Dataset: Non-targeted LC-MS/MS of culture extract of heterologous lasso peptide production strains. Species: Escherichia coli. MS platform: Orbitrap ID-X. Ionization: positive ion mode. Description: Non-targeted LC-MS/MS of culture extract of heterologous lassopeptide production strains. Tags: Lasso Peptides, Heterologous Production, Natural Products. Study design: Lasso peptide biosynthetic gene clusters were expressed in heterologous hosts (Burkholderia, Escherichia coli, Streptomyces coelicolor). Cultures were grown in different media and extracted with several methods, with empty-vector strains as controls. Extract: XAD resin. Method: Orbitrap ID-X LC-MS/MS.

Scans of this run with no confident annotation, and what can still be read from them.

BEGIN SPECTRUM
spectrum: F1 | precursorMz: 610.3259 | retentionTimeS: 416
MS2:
87.0440 <16%> (C4H7O2+)
89.0596 <34%>
103.0388 <19%> (C4H7O3+)
133.0858 <16%>
177.1120 <5%>
183.1492 <7%> (C10H19N2O+)
227.1181 <20%> (C14H15N2O+)
255.1128 <100%> (C15H15N2O2+)
283.1081 <58%> (C16H15N2O3+)
380.1605 <23%> (C21H22N3O4+)
END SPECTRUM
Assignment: Best ion formula, uncertain: C32H44N5O7+. Confidence 0.55.

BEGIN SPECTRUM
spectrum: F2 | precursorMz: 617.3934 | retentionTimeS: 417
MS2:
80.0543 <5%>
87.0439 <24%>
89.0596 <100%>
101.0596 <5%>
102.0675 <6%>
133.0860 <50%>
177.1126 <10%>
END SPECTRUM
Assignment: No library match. Tentative formulas, best first: C32H57O11+, score 0.11. By mass alone: 101.0596 C5H9O2+, 89.0596 C4H9O2+, 87.0439 C4H7O2+. Possible markers: 89.0596 (polyethylene glycol unit).

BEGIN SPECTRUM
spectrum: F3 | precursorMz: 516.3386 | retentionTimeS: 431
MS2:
73.0283 <17%> (C3H5O2+)
87.0439 <55%> (C4H7O2+)
89.0596 <87%> (C4H9O2+)
101.0596 <19%> (C5H9O2+)
103.0389 <100%> (C4H7O3+)
103.0752 <7%> (C5H11O2+)
117.0546 <5%> (C5H9O3+)
131.0704 <6%> (C6H11O3+)
133.0860 <49%>
147.0653 <6%> (C6H11O4+)
147.1017 <5%> (C7H15O3+)
177.1125 <13%> (C8H17O4+)
END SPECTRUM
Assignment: Best ion formula, uncertain: C23H50NO11+. Confidence 0.67.
Chance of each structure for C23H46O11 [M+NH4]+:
  0.15 C=CCOCCOCCOCCOCCOCCOCCOCCOCCOCCOCCO
  0.07 C=C(C)OCCOCCOCCOCCOCCOCCOCCOCCOCCOCCO (in silico)
  0.78 none of these

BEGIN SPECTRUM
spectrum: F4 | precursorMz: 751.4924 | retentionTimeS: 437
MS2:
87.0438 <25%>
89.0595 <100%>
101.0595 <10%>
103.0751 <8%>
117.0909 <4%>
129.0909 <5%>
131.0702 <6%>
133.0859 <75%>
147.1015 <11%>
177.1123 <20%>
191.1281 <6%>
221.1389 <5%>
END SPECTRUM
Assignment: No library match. Tentative formulas, best first: C42H72O9P+, score 0.38. By mass alone: 147.1015 C7H15O3+, 131.0702 C6H11O3+, 129.0909 C7H13O2+, 103.0751 C5H11O2+, 101.0595 C5H9O2+, 89.0595 C4H9O2+, 87.0438 C4H7O2+. Possible markers: 89.0595 (polyethylene glycol unit).

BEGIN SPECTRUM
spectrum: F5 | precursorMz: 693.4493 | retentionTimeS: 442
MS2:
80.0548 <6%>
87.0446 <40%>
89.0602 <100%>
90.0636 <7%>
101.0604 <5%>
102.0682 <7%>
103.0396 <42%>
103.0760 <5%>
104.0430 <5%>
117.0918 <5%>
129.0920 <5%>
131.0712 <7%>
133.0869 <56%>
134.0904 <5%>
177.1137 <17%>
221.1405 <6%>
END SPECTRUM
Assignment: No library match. No confident formula. By mass alone: 103.0760 C5H11O2+, 103.0396 C4H7O3+, 101.0604 C5H9O2+, 89.0602 C4H9O2+, 87.0446 C4H7O2+. Possible markers: 89.0602 (polyethylene glycol unit).

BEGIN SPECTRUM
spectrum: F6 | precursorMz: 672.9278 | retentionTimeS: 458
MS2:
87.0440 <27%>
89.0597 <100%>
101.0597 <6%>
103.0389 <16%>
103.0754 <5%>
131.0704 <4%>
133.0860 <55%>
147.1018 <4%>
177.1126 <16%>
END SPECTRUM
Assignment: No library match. No confident formula. By mass alone: 103.0389 C4H7O3+, 101.0597 C5H9O2+, 89.0597 C4H9O2+, 87.0440 C4H7O2+. Possible markers: 89.0597 (polyethylene glycol unit).

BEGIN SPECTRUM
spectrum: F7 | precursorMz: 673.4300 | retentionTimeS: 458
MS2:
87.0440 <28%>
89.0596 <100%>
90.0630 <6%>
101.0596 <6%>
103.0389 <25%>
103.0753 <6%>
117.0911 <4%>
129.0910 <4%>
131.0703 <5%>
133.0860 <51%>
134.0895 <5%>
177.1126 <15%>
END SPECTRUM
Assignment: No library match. No confident formula. By mass alone: 103.0753 C5H11O2+, 103.0389 C4H7O3+, 101.0596 C5H9O2+, 89.0596 C4H9O2+, 87.0440 C4H7O2+. Possible markers: 89.0596 (polyethylene glycol unit).

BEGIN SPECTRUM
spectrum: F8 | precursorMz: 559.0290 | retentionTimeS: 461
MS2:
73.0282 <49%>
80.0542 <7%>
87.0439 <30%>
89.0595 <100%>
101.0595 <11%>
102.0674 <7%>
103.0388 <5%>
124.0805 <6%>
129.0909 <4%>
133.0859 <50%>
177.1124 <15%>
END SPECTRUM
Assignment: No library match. No confident formula. By mass alone: 103.0388 C4H7O3+, 101.0595 C5H9O2+, 89.0595 C4H9O2+, 87.0439 C4H7O2+, 73.0282 C3H5O2+. Possible markers: 89.0595 (polyethylene glycol unit).

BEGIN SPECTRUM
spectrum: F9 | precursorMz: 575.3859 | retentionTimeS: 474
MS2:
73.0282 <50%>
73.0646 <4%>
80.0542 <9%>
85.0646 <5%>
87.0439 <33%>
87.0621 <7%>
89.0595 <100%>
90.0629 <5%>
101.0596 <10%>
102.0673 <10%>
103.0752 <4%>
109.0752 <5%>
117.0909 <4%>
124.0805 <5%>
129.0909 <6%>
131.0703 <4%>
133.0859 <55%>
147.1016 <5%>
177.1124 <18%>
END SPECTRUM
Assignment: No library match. No confident formula. By mass alone: 129.0909 C7H13O2+, 101.0596 C5H9O2+, 89.0595 C4H9O2+, 87.0439 C4H7O2+, 85.0646 C5H9O+, 73.0282 C3H5O2+. Possible markers: 89.0595 (polyethylene glycol unit).

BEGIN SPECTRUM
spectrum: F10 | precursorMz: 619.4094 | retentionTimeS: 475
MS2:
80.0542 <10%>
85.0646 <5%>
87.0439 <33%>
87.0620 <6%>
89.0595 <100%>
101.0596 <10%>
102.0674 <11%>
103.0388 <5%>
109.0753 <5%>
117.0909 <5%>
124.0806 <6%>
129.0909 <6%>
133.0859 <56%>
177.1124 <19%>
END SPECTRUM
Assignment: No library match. No confident formula. By mass alone: 129.0909 C7H13O2+, 103.0388 C4H7O3+, 101.0596 C5H9O2+, 89.0595 C4H9O2+, 87.0439 C4H7O2+. Possible markers: 89.0595 (polyethylene glycol unit).

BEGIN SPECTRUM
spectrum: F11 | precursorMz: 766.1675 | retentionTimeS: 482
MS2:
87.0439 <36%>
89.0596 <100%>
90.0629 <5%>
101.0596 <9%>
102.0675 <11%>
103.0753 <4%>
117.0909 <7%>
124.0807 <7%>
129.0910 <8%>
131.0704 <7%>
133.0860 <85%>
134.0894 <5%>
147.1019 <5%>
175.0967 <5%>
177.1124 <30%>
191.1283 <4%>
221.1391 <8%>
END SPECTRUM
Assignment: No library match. No confident formula. By mass alone: 147.1019 C7H15O3+, 131.0704 C6H11O3+, 129.0910 C7H13O2+, 117.0909 C6H13O2+, 101.0596 C5H9O2+, 89.0596 C4H9O2+, 87.0439 C4H7O2+. Possible markers: 89.0596 (polyethylene glycol unit).

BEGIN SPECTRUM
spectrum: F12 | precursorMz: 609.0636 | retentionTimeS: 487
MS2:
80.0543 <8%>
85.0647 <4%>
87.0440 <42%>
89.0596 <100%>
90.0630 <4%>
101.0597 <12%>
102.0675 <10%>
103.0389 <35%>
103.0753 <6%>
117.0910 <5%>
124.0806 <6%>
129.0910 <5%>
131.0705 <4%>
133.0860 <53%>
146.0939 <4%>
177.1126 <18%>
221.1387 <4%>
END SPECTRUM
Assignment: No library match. No confident formula. By mass alone: 129.0910 C7H13O2+, 117.0910 C6H13O2+, 103.0753 C5H11O2+, 103.0389 C4H7O3+, 101.0597 C5H9O2+, 89.0596 C4H9O2+, 87.0440 C4H7O2+. Possible markers: 89.0596 (polyethylene glycol unit).

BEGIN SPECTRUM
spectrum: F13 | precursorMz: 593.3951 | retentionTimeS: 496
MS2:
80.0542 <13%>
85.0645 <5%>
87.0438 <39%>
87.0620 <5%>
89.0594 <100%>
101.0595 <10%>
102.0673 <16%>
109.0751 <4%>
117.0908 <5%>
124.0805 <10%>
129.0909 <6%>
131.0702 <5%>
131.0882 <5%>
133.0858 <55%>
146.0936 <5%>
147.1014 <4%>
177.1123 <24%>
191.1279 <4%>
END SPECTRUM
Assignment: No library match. No confident formula. By mass alone: 129.0909 C7H13O2+, 117.0908 C6H13O2+, 89.0594 C4H9O2+, 87.0438 C4H7O2+. Possible markers: 89.0594 (polyethylene glycol unit).

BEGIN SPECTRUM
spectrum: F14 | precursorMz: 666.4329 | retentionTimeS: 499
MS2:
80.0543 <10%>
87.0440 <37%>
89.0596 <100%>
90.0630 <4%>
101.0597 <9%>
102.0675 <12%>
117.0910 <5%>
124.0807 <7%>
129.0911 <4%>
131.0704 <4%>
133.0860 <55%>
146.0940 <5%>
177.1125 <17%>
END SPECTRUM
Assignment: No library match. Tentative formulas, best first: C35H60N3O9+, score 0.42; C33H65NO10P+, score 0.16. By mass alone: 117.0910 C6H13O2+, 101.0597 C5H9O2+, 89.0596 C4H9O2+, 87.0440 C4H7O2+. Possible markers: 89.0596 (polyethylene glycol unit).

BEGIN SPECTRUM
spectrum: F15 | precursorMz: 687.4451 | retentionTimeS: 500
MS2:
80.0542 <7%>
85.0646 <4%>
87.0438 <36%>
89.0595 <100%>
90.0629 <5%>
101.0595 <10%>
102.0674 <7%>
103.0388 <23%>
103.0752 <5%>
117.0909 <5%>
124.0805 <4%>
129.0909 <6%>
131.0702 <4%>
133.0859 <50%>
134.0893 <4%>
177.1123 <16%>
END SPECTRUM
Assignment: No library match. Tentative formulas, best first: C33H68O12P+, score 0.18. By mass alone: 129.0909 C7H13O2+, 117.0909 C6H13O2+, 103.0388 C4H7O3+, 101.0595 C5H9O2+, 89.0595 C4H9O2+, 87.0438 C4H7O2+. Possible markers: 89.0595 (polyethylene glycol unit).

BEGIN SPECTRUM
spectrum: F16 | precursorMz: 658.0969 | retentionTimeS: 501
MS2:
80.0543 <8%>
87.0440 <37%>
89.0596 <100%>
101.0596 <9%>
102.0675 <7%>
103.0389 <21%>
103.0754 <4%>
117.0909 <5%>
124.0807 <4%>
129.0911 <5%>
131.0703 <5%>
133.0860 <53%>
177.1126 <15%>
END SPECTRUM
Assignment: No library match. Tentative formulas, best first: C18H28NO25+, score 0.58. Under C18H28NO25+: fragments: 177.1126 C8H17O4+, 131.0703 C6H11O3+, 129.0911 C7H13O2+, 117.0909 C6H13O2+, 103.0754 C5H11O2+, 103.0389 C4H7O3+, 101.0596 C5H9O2+, 89.0596 C4H9O2+, 87.0440 C4H7O2+.

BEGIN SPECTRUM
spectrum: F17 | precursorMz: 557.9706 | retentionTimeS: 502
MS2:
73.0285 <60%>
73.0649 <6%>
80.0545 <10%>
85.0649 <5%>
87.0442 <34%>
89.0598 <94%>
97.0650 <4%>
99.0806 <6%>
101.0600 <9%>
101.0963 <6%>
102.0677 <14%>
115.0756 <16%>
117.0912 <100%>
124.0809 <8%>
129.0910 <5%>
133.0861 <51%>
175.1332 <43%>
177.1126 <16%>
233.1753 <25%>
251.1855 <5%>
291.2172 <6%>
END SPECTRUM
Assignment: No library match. No confident formula. By mass alone: 117.0912 C6H13O2+, 115.0756 C6H11O2+, 101.0963 C6H13O+, 101.0600 C5H9O2+, 99.0806 C6H11O+, 89.0598 C4H9O2+, 87.0442 C4H7O2+, 73.0649 C4H9O+, 73.0285 C3H5O2+. Possible markers: 89.0598 (polyethylene glycol unit).

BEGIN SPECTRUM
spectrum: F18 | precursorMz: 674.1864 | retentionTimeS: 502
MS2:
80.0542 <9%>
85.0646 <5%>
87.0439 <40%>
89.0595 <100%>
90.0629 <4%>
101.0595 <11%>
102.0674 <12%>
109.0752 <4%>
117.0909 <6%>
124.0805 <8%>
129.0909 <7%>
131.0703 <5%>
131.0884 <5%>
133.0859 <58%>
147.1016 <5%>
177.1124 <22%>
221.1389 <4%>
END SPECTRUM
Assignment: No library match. Tentative formulas, best first: C33H33NNaO13+, score 0.10; C35H32NO13+, score 0.09. By mass alone: 129.0909 C7H13O2+, 117.0909 C6H13O2+, 101.0595 C5H9O2+, 89.0595 C4H9O2+, 87.0439 C4H7O2+, 85.0646 C5H9O+. Possible markers: 89.0595 (polyethylene glycol unit).

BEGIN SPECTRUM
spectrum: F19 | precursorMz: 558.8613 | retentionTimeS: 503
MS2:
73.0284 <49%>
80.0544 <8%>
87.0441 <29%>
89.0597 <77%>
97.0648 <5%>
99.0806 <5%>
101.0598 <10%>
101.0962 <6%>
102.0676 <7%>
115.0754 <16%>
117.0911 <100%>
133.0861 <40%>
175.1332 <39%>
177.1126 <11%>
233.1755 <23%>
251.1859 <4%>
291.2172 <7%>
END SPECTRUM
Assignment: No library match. No confident formula. By mass alone: 117.0911 C6H13O2+, 115.0754 C6H11O2+, 101.0962 C6H13O+, 101.0598 C5H9O2+, 99.0806 C6H11O+, 97.0648 C6H9O+, 89.0597 C4H9O2+, 87.0441 C4H7O2+, 73.0284 C3H5O2+. Possible markers: 89.0597 (polyethylene glycol unit).

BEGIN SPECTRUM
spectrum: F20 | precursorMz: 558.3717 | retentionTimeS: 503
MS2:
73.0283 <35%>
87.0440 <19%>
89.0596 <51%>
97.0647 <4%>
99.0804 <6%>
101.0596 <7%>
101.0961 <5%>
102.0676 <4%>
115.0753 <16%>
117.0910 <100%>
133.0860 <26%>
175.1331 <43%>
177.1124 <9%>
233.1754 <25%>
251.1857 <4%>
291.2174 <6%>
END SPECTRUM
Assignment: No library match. No confident formula. By mass alone: 117.0910 C6H13O2+, 115.0753 C6H11O2+, 101.0961 C6H13O+, 101.0596 C5H9O2+, 99.0804 C6H11O+, 89.0596 C4H9O2+, 87.0440 C4H7O2+, 73.0283 C3H5O2+. Possible markers: 89.0596 (polyethylene glycol unit).

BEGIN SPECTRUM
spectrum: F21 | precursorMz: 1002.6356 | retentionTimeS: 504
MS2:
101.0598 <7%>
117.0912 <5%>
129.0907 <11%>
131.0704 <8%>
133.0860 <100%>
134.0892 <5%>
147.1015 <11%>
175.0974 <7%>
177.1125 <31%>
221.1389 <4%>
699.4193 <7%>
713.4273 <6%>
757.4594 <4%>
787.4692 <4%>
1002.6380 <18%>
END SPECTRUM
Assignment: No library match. No confident formula. By mass alone: 147.1015 C7H15O3+, 131.0704 C6H11O3+, 117.0912 C6H13O2+, 101.0598 C5H9O2+.

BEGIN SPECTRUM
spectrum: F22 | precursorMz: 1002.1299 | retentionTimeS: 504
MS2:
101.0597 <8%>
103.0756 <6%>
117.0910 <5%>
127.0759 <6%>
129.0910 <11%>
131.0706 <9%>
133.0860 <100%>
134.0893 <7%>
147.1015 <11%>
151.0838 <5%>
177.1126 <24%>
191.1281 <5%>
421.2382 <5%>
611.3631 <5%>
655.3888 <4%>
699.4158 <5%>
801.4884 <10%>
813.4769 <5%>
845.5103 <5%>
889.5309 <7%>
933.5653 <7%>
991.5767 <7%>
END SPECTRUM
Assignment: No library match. No confident formula. By mass alone: 147.1015 C7H15O3+, 131.0706 C6H11O3+, 129.0910 C7H13O2+, 127.0759 C7H11O2+, 103.0756 C5H11O2+, 101.0597 C5H9O2+.
